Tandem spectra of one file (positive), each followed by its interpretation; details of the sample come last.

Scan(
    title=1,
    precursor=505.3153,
    ms2=[(107.084, 13), (119.085, 11, "C9H11+"), (131.087, 11), (145.101, 13, "C11H13+"), (159.117, 11, "C12H15+"), (171.115, 11), (173.133, 12, "C13H17+"), (175.146, 8), (177.128, 11, "C12H17O+"), (185.132, 8, "C14H17+"), (197.135, 8), (213.160, 7), (215.141, 8), (229.159, 10, "C16H21O+"), (243.137, 10, "C16H19O2+"), (271.172, 7), (307.239, 9), (335.234, 13), (353.245, 48), (354.244, 15), (371.256, 57, "C24H35O3+"), (372.257, 20), (389.269, 15, "C24H37O4+"), (411.251, 100, "C26H35O4+ loss of C3H10O3"), (429.267, 8), (502.311, 8), (503.269, 7), (503.324, 8)]
)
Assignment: Best ion formula, uncertain: C29H45O7+. Confidence 0.80. RT 287 s.

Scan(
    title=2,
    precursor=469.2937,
    ms2=[(107.085, 20, "C8H11+"), (111.081, 34, "C7H11O+"), (119.086, 22, "C9H11+"), (123.081, 86, "C8H11O+"), (133.100, 22, "C10H13+"), (135.116, 22, "C10H15+"), (137.097, 15, "C9H13O+"), (147.118, 24, "C11H15+"), (149.132, 19, "C11H17+"), (159.117, 38, "C12H15+"), (161.132, 26, "C12H17+"), (173.131, 20, "C13H17+"), (175.149, 20, "C13H19+"), (177.128, 13), (185.132, 18, "C14H17+"), (187.147, 15, "C14H19+"), (191.142, 27, "C13H19O+"), (199.148, 17, "C15H19+"), (205.158, 29, "C14H21O+"), (233.153, 13, "C15H21O2+"), (369.270, 15), (377.284, 34, "C27H37O+ loss of C2H4O4"), (429.233, 38), (431.245, 19), (447.242, 100), (448.247, 25), (449.261, 15), (469.299, 21, "C29H41O5+ precursor")]
)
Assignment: The ion is C29H41O5+. Confidence 0.99. RT 352 s.

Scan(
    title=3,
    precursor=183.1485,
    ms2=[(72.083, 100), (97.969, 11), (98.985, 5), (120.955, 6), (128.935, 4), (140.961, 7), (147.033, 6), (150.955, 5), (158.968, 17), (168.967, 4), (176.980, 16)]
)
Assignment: Best ion formula, uncertain: C10H19N2O+. A better scan would help confirm this. Much of the strong signal is not assigned to this ion. RT 257 s.

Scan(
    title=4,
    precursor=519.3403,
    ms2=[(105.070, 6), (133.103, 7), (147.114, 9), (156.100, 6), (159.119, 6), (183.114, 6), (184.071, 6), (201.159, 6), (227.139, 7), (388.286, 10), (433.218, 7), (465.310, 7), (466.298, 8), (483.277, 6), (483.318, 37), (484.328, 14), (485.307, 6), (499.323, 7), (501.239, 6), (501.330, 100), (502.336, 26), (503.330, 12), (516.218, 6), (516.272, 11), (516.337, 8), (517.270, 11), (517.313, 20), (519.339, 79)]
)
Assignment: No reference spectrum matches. No formula scored well. Neutral losses: H2O to 501.330, 2 H2O to 483.318. Low-mass fragments fit 105.070 C8H9+. RT 291 s.

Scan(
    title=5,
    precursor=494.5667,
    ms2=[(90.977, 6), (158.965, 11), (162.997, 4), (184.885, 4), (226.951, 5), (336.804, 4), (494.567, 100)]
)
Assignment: Best ion formula, uncertain: C34H72N+. A better scan would help confirm this. RT 637 s.

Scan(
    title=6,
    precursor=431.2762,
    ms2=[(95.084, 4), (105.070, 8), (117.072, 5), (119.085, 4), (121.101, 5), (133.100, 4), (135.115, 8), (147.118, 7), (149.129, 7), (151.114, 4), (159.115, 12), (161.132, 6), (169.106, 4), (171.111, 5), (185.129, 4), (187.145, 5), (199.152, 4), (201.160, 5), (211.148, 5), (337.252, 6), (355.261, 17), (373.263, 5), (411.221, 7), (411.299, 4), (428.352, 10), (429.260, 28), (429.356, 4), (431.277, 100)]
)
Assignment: The ion is C24H40NaO5+. RT 319 s.

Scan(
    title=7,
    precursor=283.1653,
    ms2=[(83.060, 15, "C4H7N2+"), (84.080, 3, "C5H10N+"), (86.096, 3, "C5H12N+"), (101.060, 11, "C5H9O2+"), (110.072, 4), (111.091, 3, "C6H11N2+"), (118.033, 3), (120.081, 3, "C8H10N+"), (129.100, 2), (136.062, 4), (137.107, 4, "C8H13N2+"), (138.094, 2), (147.111, 2), (163.087, 3), (165.105, 5), (181.097, 3, "C9H13N2O2+"), (183.112, 52, "C9H15N2O2+"), (184.116, 6), (265.157, 3), (281.153, 6), (283.165, 100, "C14H23N2O4+ precursor")]
)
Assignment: Best ion formula, uncertain: C14H23N2O4+. This ion alone may not settle the call. Confidence 0.64. RT 184 s.

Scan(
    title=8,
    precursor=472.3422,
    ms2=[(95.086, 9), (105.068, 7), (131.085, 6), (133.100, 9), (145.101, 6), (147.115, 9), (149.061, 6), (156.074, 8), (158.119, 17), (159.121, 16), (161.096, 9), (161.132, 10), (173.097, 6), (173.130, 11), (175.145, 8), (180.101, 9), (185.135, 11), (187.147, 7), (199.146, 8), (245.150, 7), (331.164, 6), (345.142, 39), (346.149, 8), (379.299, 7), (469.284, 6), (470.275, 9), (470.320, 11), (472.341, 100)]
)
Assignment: Best ion formula, uncertain: C29H46NO4+. RT 286 s.

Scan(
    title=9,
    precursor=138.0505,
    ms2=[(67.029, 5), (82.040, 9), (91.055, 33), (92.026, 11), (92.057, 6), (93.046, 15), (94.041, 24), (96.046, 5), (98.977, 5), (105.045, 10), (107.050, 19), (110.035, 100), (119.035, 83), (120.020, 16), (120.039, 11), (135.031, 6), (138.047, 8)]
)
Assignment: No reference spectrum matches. No formula scored well. RT 34 s.

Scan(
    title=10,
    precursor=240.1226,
    ms2=[(84.083, 5), (101.060, 6, "C5H9O2+"), (125.047, 64, "C6H7NO2+•"), (126.051, 4), (134.097, 17, "C9H12N+"), (140.070, 100, "C7H10NO2+"), (141.073, 6), (148.110, 4), (240.122, 24, "C12H18NO4+ precursor")]
)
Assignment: Best ion formula, uncertain: C12H18NO4+. The call may need more than this one scan. Confidence 0.74. RT 187 s.

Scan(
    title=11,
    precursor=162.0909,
    ms2=[(91.055, 8), (97.968, 4), (103.055, 5), (115.054, 15, "C9H7+ loss of CH5NO"), (117.068, 24), (128.049, 14, "C9H6N+ loss of CH6O"), (129.058, 7), (130.064, 26), (131.066, 5), (132.044, 9, "C8H6NO+ loss of C2H6"), (143.073, 51, "C10H9N+•"), (144.081, 100, "C10H10N+ loss of H2O"), (145.083, 11), (146.058, 8), (155.060, 18)]
)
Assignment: Likely Indole-3-ethanol, OCCc1c[nH]c2ccccc12 (C10H11NO, [M+H]+). Class: Indoles and derivatives. Confidence 0.76. RT 243 s.
Structure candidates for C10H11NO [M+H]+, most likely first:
- Indole-3-ethanol, OCCc1c[nH]c2ccccc12 0.76
- none of these 0.24

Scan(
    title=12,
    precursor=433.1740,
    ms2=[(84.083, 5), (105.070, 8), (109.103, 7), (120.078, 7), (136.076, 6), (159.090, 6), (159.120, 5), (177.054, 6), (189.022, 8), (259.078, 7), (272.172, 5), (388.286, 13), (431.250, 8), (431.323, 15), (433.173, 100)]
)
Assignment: The ion is C23H26N2NaO5+. This ion alone may not settle the call. RT 266 s.

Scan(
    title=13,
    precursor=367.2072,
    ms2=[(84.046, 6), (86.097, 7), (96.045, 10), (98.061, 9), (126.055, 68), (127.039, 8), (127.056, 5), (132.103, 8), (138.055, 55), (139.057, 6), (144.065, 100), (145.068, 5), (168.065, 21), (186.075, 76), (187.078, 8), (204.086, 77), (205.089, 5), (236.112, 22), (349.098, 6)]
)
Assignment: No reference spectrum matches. Formula candidates: C15H31N2O8+ (72% of fragment height). Low-mass fragments fit 144.065 C6H10NO3+, 138.055 C7H8NO2+, 127.039 C6H7O3+, 126.055 C6H8NO2+, 98.061 C5H8NO+, 96.045 C5H6NO+. RT 35 s.

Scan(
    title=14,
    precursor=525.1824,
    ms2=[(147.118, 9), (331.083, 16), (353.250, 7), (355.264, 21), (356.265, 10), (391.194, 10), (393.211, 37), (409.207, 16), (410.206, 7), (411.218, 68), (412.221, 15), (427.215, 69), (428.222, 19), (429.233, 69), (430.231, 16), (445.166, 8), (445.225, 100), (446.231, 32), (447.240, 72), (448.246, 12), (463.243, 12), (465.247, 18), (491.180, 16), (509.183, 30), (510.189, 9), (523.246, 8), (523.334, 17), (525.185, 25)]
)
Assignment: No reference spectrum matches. No formula scored well. Neutral losses: SO3 to 445.225. RT 296 s.

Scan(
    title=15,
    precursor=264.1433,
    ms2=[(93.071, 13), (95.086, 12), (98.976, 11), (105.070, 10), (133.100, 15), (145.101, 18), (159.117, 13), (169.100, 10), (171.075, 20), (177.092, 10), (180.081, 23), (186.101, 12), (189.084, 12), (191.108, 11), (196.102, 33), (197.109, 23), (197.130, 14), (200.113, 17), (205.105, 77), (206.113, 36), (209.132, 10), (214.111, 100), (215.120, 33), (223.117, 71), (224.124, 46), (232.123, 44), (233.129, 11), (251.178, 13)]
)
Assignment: Best ion formula, uncertain: C11H22NO6+. A better scan would help confirm this. Much of the strong signal is not assigned to this ion. RT 327 s.

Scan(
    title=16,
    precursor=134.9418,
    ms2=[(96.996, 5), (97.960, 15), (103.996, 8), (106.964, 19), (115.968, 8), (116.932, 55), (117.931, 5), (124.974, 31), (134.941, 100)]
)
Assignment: Likely inorganic or metal-containing ion. Confidence 0.80. RT 1 s.

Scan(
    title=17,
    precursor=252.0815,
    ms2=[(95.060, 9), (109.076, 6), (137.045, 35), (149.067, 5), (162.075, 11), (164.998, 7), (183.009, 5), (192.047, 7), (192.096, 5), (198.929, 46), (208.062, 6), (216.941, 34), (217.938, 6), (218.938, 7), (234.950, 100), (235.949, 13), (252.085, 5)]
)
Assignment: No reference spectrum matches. No formula scored well. Low-mass fragments fit 109.076 C6H9N2+, 95.060 C5H7N2+. RT 56 s.

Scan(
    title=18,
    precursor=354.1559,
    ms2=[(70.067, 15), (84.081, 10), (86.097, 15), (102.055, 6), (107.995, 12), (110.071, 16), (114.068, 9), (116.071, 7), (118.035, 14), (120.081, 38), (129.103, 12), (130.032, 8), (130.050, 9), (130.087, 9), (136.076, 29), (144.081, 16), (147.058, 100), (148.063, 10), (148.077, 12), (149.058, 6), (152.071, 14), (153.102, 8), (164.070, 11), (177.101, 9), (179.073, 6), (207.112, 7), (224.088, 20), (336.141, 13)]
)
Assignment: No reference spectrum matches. No formula scored well. Low-mass fragments fit 153.102 C8H13N2O+, 144.081 C10H10N+, 136.076 C8H10NO+, 130.087 C6H12NO2+, 130.050 C5H8NO3+, 120.081 C8H10N+, 116.071 C5H10NO2+, 110.071 C5H8N3+, 102.055 C4H8NO2+, 86.097 C5H12N+, 84.081 C5H10N+. Commonly read as 136.076 (tyrosine immonium), 120.081 (phenylalanine immonium), 110.071 (histidine immonium), though other structures fit. RT 180 s.

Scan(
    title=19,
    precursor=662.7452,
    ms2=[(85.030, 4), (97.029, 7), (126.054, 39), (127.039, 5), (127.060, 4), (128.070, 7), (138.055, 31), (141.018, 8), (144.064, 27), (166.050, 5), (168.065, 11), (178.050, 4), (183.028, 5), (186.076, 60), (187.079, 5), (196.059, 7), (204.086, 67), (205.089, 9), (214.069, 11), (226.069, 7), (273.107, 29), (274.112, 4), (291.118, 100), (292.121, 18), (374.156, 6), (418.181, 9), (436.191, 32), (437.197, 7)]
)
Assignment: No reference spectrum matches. No formula scored well. Low-mass fragments fit 141.018 C6H5O4+, 138.055 C7H8NO2+. RT 174 s.

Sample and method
Organism: Mus musculus
MS platform: maXis
Preparation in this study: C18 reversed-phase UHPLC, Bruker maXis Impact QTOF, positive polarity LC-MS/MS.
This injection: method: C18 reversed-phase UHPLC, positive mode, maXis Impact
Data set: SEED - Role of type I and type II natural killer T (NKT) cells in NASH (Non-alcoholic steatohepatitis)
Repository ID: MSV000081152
